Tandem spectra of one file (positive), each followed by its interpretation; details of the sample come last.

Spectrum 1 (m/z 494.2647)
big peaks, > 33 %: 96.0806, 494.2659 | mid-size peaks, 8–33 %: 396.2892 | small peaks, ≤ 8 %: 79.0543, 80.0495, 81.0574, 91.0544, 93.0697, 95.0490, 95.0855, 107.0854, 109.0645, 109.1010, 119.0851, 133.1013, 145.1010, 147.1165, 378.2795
Low-mass fragments fit 96.0806 C6H10N+, 95.0490 C6H7O+. tR 7.7 min.

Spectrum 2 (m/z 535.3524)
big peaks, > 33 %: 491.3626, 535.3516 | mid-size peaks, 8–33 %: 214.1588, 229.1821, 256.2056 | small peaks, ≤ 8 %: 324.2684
Unknown. tR 7.7 min.

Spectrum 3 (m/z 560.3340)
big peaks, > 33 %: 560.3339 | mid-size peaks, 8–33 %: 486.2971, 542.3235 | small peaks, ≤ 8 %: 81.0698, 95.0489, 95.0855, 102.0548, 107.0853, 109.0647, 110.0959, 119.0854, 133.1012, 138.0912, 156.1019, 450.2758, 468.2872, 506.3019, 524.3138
Low-mass fragments fit 156.1019 C8H14NO2+, 138.0912 C8H12NO+, 119.0854 C9H11+, 110.0959 C7H12N+, 109.0647 C7H9O+, 107.0853 C8H11+, 102.0548 C4H8NO2+, 95.0855 C7H11+, 95.0489 C6H7O+, 81.0698 C6H9+. tR 7.8 min.

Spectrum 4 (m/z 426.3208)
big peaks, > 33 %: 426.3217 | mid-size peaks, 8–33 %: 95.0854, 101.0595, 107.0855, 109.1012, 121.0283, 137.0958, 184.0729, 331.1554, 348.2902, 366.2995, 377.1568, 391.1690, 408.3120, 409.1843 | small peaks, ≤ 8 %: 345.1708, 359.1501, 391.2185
Low-mass fragments fit 137.0958 C9H13O+, 109.1012 C8H13+, 107.0855 C8H11+, 101.0595 C5H9O2+, 95.0854 C7H11+. tR 7.8 min.

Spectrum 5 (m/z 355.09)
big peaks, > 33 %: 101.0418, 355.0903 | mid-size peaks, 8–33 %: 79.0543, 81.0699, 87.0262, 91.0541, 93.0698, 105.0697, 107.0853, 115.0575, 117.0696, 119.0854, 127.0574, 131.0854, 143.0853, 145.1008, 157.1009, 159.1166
Low-mass fragments fit 143.0853 C11H11+, 131.0854 C10H11+, 119.0854 C9H11+, 117.0696 C9H9+, 107.0853 C8H11+, 105.0697 C8H9+, 93.0698 C7H9+, 91.0541 C7H7+, 81.0699 C6H9+, 79.0543 C6H7+. tR 7.9 min.

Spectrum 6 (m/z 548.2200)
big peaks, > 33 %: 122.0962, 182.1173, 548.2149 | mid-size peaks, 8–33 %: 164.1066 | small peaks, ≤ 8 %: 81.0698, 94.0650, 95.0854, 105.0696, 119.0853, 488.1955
Low-mass fragments fit 164.1066 C10H14NO+, 122.0962 C8H12N+, 95.0854 C7H11+, 94.0650 C6H8N+. tR 7.9 min.

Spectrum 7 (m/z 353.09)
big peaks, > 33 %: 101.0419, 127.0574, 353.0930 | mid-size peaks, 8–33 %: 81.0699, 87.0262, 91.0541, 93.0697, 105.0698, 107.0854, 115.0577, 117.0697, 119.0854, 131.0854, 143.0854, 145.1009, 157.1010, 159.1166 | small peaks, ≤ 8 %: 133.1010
Low-mass fragments fit 159.1166 C12H15+, 157.1010 C12H13+, 143.0854 C11H11+, 131.0854 C10H11+, 119.0854 C9H11+, 117.0697 C9H9+, 107.0854 C8H11+, 105.0698 C8H9+, 93.0697 C7H9+, 91.0541 C7H7+, 81.0699 C6H9+. tR 7.9 min.

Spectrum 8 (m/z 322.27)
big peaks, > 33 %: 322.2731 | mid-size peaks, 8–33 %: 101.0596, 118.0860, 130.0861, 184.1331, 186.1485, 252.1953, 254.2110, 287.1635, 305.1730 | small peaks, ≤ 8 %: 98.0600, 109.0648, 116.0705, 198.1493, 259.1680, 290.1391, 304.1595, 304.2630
Low-mass fragments fit 130.0861 C6H12NO2+, 118.0860 C5H12NO2+, 116.0705 C5H10NO2+, 109.0648 C7H9O+, 101.0596 C5H9O2+, 98.0600 C5H8NO+. tR 8.0 min.

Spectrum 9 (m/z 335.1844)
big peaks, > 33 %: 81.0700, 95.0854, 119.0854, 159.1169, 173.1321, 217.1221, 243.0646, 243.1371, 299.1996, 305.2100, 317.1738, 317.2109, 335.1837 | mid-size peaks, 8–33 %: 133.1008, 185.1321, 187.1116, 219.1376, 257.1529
Low-mass fragments fit 173.1321 C13H17+, 159.1169 C12H15+, 119.0854 C9H11+, 95.0854 C7H11+, 81.0700 C6H9+. tR 8.0 min.

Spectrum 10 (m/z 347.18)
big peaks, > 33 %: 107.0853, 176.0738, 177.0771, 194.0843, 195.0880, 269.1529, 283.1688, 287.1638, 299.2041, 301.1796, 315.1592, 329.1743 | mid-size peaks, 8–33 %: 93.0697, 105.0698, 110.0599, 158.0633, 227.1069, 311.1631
Low-mass fragments fit 110.0599 C6H8NO+, 107.0853 C8H11+, 105.0698 C8H9+, 93.0697 C7H9+. tR 8.1 min.

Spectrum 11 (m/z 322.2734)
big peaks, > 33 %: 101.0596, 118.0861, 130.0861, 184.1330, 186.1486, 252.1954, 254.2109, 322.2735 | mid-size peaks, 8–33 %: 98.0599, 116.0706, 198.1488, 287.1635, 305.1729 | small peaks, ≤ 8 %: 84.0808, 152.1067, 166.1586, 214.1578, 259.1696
Low-mass fragments fit 166.1586 C11H20N+, 152.1067 C9H14NO+, 130.0861 C6H12NO2+, 118.0861 C5H12NO2+, 116.0706 C5H10NO2+, 101.0596 C5H9O2+, 98.0599 C5H8NO+, 84.0808 C5H10N+. tR 8.1 min.

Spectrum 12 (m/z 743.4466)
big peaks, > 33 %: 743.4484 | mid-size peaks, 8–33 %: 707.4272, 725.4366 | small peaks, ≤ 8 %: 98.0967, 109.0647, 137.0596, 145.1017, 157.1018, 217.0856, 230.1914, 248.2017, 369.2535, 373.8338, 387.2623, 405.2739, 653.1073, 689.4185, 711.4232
Low-mass fragments fit 137.0596 C8H9O2+, 109.0647 C7H9O+, 98.0967 C6H12N+. tR 8.2 min.

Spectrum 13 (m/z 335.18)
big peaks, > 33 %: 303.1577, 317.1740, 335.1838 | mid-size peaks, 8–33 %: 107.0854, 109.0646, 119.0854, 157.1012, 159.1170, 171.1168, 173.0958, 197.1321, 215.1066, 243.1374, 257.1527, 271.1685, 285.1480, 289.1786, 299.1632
Likely calcium adduct ion: CaC14H33NO3S+. Confidence 0.52. tR 8.2 min.

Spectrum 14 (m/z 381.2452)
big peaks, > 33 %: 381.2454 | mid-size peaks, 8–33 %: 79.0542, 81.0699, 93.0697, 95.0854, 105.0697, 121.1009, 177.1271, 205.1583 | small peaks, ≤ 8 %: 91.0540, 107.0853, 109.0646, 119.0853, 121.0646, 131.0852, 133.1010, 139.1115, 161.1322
Low-mass fragments fit 161.1322 C12H17+, 139.1115 C9H15O+, 131.0852 C10H11+, 121.1009 C9H13+, 121.0646 C8H9O+, 119.0853 C9H11+, 109.0646 C7H9O+, 107.0853 C8H11+, 105.0697 C8H9+, 95.0854 C7H11+, 93.0697 C7H9+, 91.0540 C7H7+, 81.0699 C6H9+, 79.0542 C6H7+. Often a marker: 91.0540 (benzyl or tropylium); isomers are possible. tR 8.2 min.

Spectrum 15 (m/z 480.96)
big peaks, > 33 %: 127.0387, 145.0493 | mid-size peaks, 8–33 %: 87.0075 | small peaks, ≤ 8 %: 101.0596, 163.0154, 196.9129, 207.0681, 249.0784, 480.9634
Low-mass fragments fit 145.0493 C6H9O4+, 127.0387 C6H7O3+, 87.0075 C3H3O3+. tR 8.3 min.
